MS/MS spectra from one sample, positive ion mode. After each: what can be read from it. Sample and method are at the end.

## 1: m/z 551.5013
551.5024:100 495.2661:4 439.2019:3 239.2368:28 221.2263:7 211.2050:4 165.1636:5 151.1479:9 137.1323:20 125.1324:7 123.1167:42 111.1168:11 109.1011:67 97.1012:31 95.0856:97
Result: The ion is C35H67O4+. Observed at 4024 s.
Assigned peaks: 95.0856 C7H11+ | 97.1012 C7H13+ | 109.1011 C8H13+ | 111.1168 C8H15+ | 123.1167 C9H15+ | 125.1324 C9H17+ | 137.1323 C10H17+ | 151.1479 C11H19+ | 165.1636 C12H21+ | 211.2050 C14H27O+ | 221.2263 C16H29+ | 239.2368 C16H31O+ | 551.5024 precursor

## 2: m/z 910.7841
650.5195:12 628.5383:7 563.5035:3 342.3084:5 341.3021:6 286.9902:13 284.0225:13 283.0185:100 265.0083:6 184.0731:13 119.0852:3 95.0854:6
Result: Best ion formula, uncertain: C58H104NO6+. Much of the strong signal is not assigned to this ion. Observed at 3989 s.

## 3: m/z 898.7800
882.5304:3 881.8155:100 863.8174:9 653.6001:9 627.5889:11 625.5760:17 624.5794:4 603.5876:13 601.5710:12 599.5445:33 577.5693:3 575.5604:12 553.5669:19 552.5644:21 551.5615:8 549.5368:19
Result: Best ion formula, uncertain: C57H104NO6+. This scan alone may not settle the call. Observed at 4006 s.

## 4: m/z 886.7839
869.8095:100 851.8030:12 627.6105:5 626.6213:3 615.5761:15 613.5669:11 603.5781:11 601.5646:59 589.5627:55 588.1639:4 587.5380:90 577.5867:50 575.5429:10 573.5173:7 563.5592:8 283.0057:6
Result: Best ion formula, uncertain: C56H104NO6+. Observed at 4022 s.

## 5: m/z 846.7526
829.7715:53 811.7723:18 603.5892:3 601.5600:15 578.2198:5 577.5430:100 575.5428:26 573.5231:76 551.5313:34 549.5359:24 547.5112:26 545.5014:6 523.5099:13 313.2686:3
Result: Best ion formula, uncertain: C53H100NO6+. Observed at 4015 s.

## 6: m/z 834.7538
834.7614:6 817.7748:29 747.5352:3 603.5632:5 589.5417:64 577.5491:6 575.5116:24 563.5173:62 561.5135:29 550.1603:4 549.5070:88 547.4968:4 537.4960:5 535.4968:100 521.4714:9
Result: Best ion formula, uncertain: C52H100NO6+. This scan alone may not settle the call. Observed at 3999 s.
Assigned peaks: 561.5135 C36H67NO3+• | 589.5417 C35H73O6+ | 834.7614 precursor

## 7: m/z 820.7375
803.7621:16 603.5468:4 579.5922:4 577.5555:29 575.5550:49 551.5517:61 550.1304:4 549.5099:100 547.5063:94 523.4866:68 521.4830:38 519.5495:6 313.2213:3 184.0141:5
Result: Best ion formula, uncertain: C51H98NO6+. This scan alone may not settle the call. Observed at 4010 s.

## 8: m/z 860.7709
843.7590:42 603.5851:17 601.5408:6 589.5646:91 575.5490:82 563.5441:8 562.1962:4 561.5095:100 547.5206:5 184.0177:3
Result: Best ion formula, uncertain: C54H102NO6+. This scan alone may not settle the call. Observed at 4003 s.

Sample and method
Organism: Homo sapiens
MS platform: LTQ Orbitrap Velos
Preparation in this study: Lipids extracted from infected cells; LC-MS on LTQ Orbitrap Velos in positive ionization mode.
Strain: 2B4
Material: cells
Treatment: icSARS-CoV delta ORF6 mutant infection
Time: 0 h post-infection
Method: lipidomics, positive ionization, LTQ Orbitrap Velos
Dose: MOI 5
Project: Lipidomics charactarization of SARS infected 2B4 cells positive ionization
